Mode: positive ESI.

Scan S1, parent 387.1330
strong at m/z 387.1331 [C20H25ClNaO4+ (precursor)].
weak at m/z 351.1564 [C20H24NaO4+ (HCl lost)] / 257.1172 [C16H17O3+ (C4H8ClNaO lost)] / 271.1335 [C17H19O3+ (C3H6ClNaO lost)] / 215.0694 [C13H11O3+ (C7H14ClNaO lost)] / 225.9413.
Call: Tentative composition C20H25ClNaO4+. (p = 0.51). RT 11.6 min.
Candidates for C20H25ClO4 [M+Na]+, with the chance of each: Osaterone, CC(=O)C1(O)CCC2C3C=C(Cl)C4=CC(=O)OCC4(C)C3CCC21C: 0.26; not listed: 0.74

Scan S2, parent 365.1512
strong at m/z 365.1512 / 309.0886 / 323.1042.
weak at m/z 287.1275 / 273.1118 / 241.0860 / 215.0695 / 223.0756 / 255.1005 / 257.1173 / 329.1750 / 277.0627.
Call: Neutral losses: C3H6 to 323.1042, C4H8 to 309.0886. Formula candidates: C19H26O5P+ (score 0.60, explains 89%). If right, neutral C19H25O5P, [M+H]+. If C19H26O5P+: fragment formulas: 323.1042 C16H20O5P+, 309.0886 C15H18O5P+. RT 11.6 min.

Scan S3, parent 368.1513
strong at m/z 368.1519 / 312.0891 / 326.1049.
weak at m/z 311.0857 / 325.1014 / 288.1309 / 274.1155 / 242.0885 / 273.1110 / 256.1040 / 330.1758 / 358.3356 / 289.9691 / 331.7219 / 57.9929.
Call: Neutral losses: C3H6 to 326.1049, C4H8 to 312.0891. RT 11.6 min.

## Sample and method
Instrument: Q Exactive
Preparation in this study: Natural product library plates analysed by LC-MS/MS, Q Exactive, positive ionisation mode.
Method: Q Exactive, positive mode
Material: natural product library plate
Title: NIH NPAC ACONN Natural Products - Q-Exactive - Positive
Accession: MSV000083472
